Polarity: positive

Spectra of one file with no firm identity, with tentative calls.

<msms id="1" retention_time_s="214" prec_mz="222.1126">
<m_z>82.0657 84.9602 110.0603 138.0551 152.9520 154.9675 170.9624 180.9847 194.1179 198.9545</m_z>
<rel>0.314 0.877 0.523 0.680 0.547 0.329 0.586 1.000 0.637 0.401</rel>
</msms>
Ion C12H16NO3+, likely [M+H]+ of C12H15NO3; structure open. Much of the strong signal is not assigned to this ion.

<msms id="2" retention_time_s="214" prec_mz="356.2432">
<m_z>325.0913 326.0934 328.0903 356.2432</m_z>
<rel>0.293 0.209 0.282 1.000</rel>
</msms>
Best ion formula, uncertain: C19H34NO5+.

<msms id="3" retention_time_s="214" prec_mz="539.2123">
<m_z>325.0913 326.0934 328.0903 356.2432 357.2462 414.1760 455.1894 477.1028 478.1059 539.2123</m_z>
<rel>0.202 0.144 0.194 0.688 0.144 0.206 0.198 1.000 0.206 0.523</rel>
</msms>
Best ion formula, uncertain: C26H35O12+. This scan alone may not settle the call. Much of the strong signal is not assigned to this ion.

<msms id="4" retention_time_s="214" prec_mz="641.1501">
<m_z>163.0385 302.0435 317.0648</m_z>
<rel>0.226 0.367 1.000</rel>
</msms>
Best ion formula, uncertain: C31H29O15+.
Ranked candidates for C31H28O15 [M+H]+: COc1cc(-c2oc3cc(O)cc(O)c3c(=O)c2OC2OC(COC(=O)C=Cc3ccc(O)c(O)c3)C(O)C(O)C2O)ccc1O 7% | COc1cc(-c2oc3cc(=O)cc(O)c-3cc2OC2OC(COC(=O)C=Cc3ccc(O)c(O)c3)C(O)C(O)C2O)cc(O)c1O 5% | not listed 88%
Annotated peaks: 163.0385 = C9H7O3+ | 317.0648 = C16H13O7+

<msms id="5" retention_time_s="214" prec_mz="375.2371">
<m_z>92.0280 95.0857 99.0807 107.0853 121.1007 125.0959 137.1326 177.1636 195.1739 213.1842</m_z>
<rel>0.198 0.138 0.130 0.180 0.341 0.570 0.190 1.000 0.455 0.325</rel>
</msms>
[M+H]+ of C19H34O7; a weak lead is Tsangane L 3-glucoside, CC1=C(CCC(C)O)C(C)(C)CC(OC2OC(CO)C(O)C(O)C2O)C1 or something close to it.
Ranked candidates for C19H34O7 [M+H]+: Tsangane L 3-glucoside, CC1=C(CCC(C)O)C(C)(C)CC(OC2OC(CO)C(O)C(O)C2O)C1 33% | CC1=C(CCC(C)OC2OC(CO)C(O)C(O)C2O)C(C)(C)CC(O)C1 12% | not listed 55%
Annotated peaks: 95.0857 = C7H11+ | 99.0807 = C6H11O+ | 107.0853 = C8H11+ | 121.1007 = C9H13+ | 125.0959 = C8H13O+ | 137.1326 = C10H17+ | 177.1636 = C13H21+ | 195.1739 = C13H23O+ | 213.1842 = C13H25O2+

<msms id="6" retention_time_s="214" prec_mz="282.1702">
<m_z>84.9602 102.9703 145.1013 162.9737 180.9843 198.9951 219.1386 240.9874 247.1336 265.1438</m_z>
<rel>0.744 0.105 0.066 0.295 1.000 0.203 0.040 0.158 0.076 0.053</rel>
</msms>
Best ion formula, uncertain: C15H24NO4+. Another ion of the same compound would help confirm this. Much of the strong signal is not assigned to this ion.

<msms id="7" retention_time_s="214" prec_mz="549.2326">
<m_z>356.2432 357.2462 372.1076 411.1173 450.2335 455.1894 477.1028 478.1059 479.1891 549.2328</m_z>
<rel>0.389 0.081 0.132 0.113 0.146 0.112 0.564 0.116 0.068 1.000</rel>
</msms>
Composition C28H37O11+; not identified further. This scan alone may not settle the call. Much of the strong signal is not assigned to this ion.

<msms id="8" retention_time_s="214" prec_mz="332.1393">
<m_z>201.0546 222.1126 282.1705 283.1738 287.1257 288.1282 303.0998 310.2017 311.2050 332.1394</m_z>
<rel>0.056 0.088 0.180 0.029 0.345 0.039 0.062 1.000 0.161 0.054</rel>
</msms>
Best ion formula, uncertain: C20H18N3O2+. This scan alone may not settle the call. Much of the strong signal is not assigned to this ion.
